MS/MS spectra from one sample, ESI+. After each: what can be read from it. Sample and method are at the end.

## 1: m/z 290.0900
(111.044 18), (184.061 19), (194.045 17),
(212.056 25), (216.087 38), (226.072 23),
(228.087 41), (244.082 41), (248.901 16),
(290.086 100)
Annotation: No annotation. Retention time: 94 s.

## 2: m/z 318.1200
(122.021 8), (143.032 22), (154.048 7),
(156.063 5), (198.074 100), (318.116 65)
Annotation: No annotation. Retention time: 95 s.

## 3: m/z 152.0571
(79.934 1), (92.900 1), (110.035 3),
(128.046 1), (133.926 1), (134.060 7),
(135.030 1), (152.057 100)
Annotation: Ion formula C5H6N5O+; adduct and structure open. Retention time: 95 s.

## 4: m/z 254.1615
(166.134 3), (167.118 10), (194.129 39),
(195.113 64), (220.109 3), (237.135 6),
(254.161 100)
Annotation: Tentatively Verpacamide A, NC(N)=NCCCC1NC(=O)C2CCCN2C1=O or a related isomer (C11H19N5O2, [M+H]+). Likely class: Carboxylic acids and derivatives. Confidence 0.60. Retention time: 96 s.
Peak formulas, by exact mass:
  166.134 C9H16N3+ (loss of C2H4N2O2)
  167.118 C9H15N2O+ (loss of C2H5N3O)
  194.129 C10H16N3O+ (loss of CH4N2O)
  195.113 C10H15N2O2+ (loss of CH5N3)
  237.135 C11H17N4O2+ (loss of NH3)
  254.161 C11H20N5O2+ precursor
Candidates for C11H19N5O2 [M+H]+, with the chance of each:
  Verpacamide A, NC(N)=NCCCC1NC(=O)C2CCCN2C1=O (0.60)
  something else (0.40)

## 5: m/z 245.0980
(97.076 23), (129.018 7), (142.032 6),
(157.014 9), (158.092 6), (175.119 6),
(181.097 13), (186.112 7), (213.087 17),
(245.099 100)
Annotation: No annotation. Retention time: 97 s.

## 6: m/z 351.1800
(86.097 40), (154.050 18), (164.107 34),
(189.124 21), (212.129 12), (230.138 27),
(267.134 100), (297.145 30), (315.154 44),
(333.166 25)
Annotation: By mass alone: 86.097 C5H12N+. Possible markers: 86.097 (leucine or isoleucine immonium). Retention time: 97 s.

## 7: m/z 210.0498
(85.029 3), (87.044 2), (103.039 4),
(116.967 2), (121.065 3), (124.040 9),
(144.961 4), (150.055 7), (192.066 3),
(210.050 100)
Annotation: By mass alone: 103.039 C4H7O3+, 87.044 C4H7O2+, 85.029 C4H5O2+. Tentative formulas, best first: C8H8N3O4+ 0.09. Retention time: 99 s.

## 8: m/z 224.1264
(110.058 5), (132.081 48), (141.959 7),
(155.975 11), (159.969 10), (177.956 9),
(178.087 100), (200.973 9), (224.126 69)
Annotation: Ion formula probably C10H19NNaO3+. Retention time: 100 s.

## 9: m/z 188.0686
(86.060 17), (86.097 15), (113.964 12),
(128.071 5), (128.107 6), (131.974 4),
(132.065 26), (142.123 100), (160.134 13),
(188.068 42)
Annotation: By mass alone: 86.060 C4H8NO+. Retention time: 101 s.

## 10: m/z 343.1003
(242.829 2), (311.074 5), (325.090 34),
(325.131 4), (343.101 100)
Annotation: Ion formula probably C13H20NaO9+. This scan alone may not settle the call. Confidence 0.82. Retention time: 106 s.
Peak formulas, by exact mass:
  311.074 C12H16NaO8+ (loss of CH4O)
  325.090 C13H18NaO8+ (loss of H2O)
  343.101 C13H20NaO9+ precursor

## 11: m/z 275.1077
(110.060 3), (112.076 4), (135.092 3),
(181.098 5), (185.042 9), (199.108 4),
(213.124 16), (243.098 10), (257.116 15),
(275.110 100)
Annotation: By mass alone: 135.092 C8H11N2+. Retention time: 107 s.

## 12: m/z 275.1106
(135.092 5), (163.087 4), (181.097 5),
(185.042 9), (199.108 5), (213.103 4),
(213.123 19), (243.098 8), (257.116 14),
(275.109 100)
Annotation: Ion formula C10H20NaO7+; adduct and structure open. This scan alone may not settle the call. Retention time: 107 s.

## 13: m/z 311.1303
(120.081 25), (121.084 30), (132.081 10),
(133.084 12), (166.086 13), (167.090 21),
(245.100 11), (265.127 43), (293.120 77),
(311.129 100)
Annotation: Precursor loses H2O to 293.120. By mass alone: 132.081 C9H10N+, 120.081 C8H10N+. Possible markers: 120.081 (phenylalanine immonium). Retention time: 107 s.

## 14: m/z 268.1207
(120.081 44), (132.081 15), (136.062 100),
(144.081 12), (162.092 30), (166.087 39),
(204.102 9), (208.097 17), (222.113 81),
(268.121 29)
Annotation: Ion C13H18NO5+, likely [M+H]+ of C13H17NO5; structure open. Confidence 0.72. Retention time: 108 s.
Peak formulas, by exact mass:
  120.081 C8H10N+
  132.081 C9H10N+
  144.081 C10H10N+
  162.092 C10H12NO+
  166.087 C9H12NO2+
  204.102 C12H14NO2+ (loss of CH2O2 + H2O)
  208.097 C11H14NO3+ (loss of C2H4O2)
  222.113 C12H16NO3+ (loss of CH2O2)
  268.121 C13H18NO5+ precursor

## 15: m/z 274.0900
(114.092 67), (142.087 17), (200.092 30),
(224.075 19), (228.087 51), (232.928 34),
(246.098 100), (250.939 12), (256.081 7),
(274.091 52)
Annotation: Ion formula probably C11H16NO7+. Confidence 0.73. Retention time: 110 s.
Peak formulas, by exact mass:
  114.092 C6H12NO+
  142.087 C7H12NO2+
  200.092 C9H14NO4+ (loss of C2H2O3)
  228.087 C10H14NO5+ (loss of CH2O2)
  246.098 C10H16NO6+ (loss of CO)
  256.081 C11H14NO6+ (loss of H2O)
  274.091 C11H16NO7+ precursor

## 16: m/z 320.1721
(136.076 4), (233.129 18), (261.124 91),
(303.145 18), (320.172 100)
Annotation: Tentatively N=C(N)NCCCC1NC(=O)C(Cc2ccc(O)cc2)NC1=O or a related isomer (C15H21N5O3, [M+H]+). Confidence 0.63. Retention time: 114 s.
Peak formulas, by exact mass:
  136.076 C8H10NO+
  233.129 C13H17N2O2+ (loss of C2H5N3O)
  261.124 C14H17N2O3+ (loss of CH5N3)
  303.145 C15H19N4O3+ (loss of NH3)
  320.172 C15H22N5O3+ precursor
Candidates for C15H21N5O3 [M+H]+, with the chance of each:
  N=C(N)NCCCC1NC(=O)C(Cc2ccc(O)cc2)NC1=O (0.63)
  something else (0.37)

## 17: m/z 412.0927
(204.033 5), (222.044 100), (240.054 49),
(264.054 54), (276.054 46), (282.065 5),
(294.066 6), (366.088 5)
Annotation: Tentative formulas, best first: C20H20ClNNaO5+ 0.13. Retention time: 115 s.

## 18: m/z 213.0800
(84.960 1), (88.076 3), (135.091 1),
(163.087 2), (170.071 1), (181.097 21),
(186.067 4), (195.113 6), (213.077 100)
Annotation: By mass alone: 135.091 C8H11N2+. Retention time: 123 s.

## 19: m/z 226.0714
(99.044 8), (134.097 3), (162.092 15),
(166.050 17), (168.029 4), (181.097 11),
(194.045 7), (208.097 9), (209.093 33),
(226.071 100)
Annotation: Precursor loses CH4O to 194.045, C2H4O2 to 166.050. Retention time: 127 s.

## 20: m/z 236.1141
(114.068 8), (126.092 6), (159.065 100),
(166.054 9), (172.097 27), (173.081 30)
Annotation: Ion formula probably C9H18NO6+. This scan alone may not settle the call. Confidence 0.79. Retention time: 129 s.
Peak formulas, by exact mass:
  159.065 C7H11O4+ (loss of C2H7NO2)
  172.097 C8H14NO3+ (loss of CH2O2 + H2O)
  173.081 C8H13O4+ (loss of CH5NO2)

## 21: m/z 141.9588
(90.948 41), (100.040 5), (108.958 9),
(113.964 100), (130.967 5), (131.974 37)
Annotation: Likely inorganic or metal-containing ion. Confidence 0.80. Retention time: 129 s.

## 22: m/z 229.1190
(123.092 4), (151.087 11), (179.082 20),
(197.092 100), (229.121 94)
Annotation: Precursor loses CH4O to 197.092. Tentative formulas, best first: C10H17N2O4+ 0.86. If right, neutral C10H16N2O4, [M+H]+. If C10H17N2O4+: fragments: 197.092 C9H13N2O3+, 179.082 C9H11N2O2+, 151.087 C8H11N2O+, 123.092 C7H11N2+. Retention time: 132 s.

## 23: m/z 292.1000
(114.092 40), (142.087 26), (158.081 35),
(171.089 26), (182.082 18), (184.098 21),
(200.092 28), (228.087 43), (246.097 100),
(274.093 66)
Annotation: No annotation. Retention time: 132 s.

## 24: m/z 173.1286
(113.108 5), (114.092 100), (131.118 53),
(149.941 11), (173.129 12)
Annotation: Likely N-(4-acetamidobutyl)acetamide, CC(=O)NCCCCNC(C)=O (C8H16N2O2, [M+H]+). Confidence 0.76. Retention time: 135 s.
Peak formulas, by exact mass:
  113.108 C6H13N2+ (loss of C2H4O2)
  114.092 C6H12NO+ (*CCCCNC(C)=O)
  131.118 C6H15N2O+ (loss of C2H2O)
  173.129 C8H17N2O2+ precursor
Candidates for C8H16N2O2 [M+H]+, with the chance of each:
  N-(4-acetamidobutyl)acetamide, CC(=O)NCCCCNC(C)=O (0.76)
  something else (0.24)

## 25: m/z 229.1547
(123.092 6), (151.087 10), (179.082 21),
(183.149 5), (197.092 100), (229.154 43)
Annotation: Ion formula probably C11H21N2O3+. Retention time: 136 s.

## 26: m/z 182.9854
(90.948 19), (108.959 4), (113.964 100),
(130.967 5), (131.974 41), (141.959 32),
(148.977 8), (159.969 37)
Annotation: Likely inorganic or metal-containing ion. Confidence 0.80. Retention time: 140 s.

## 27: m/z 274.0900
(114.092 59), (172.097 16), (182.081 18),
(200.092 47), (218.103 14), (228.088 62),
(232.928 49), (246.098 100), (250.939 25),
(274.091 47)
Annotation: Ion formula probably C11H16NO7+. Confidence 0.73. Retention time: 142 s.
Peak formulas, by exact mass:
  114.092 C6H12NO+
  172.097 C8H14NO3+
  182.081 C9H12NO3+ (loss of C2H4O4)
  200.092 C9H14NO4+ (loss of C2H2O3)
  218.103 C9H16NO5+ (loss of C2O2)
  228.088 C10H14NO5+ (loss of CH2O2)
  246.098 C10H16NO6+ (loss of CO)
  274.091 C11H16NO7+ precursor

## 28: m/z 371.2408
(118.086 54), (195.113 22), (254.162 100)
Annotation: By mass alone: 118.086 C5H12NO2+. Retention time: 145 s.

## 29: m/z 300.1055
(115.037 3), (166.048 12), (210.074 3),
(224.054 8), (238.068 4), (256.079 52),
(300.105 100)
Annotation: Ion C11H19NNaO7+, likely [M+Na]+ of C11H19NO7; structure open. Confidence 0.75. Retention time: 147 s.
Peak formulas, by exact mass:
  115.037 C3H8NaO3+
  166.048 C6H9NNaO3+
  210.074 C8H13NNaO4+ (loss of C3H6O3)
  224.054 C8H11NNaO5+ (loss of C3H8O2)
  238.068 C9H13NNaO5+ (loss of C2H6O2)
  256.079 C9H15NNaO6+ (loss of C2H4O)
  300.105 C11H19NNaO7+ precursor

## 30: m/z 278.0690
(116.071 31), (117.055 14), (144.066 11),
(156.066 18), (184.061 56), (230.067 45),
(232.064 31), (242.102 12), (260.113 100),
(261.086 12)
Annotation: Ion formula probably C10H16NO6S+. Confidence 0.65. Retention time: 148 s.
Peak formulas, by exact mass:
  116.071 C5H10NO2+
  117.055 C5H9O3+
  144.066 C6H10NO3+
  156.066 C7H10NO3+
  184.061 C8H10NO4+ (loss of C2H6O2S)
  230.067 C9H12NO6+ (loss of CH4S)
  232.064 C9H14NO4S+ (loss of CH2O2)

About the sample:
Species: Fusarium culmorum and Serratia plymuthica
Acquired on: Q-Exactive
Preparation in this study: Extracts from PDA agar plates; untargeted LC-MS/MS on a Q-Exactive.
Run details: treatment: co-culture interaction zone; medium: PDA agar
Project: Fusarium - Serratia Interaction
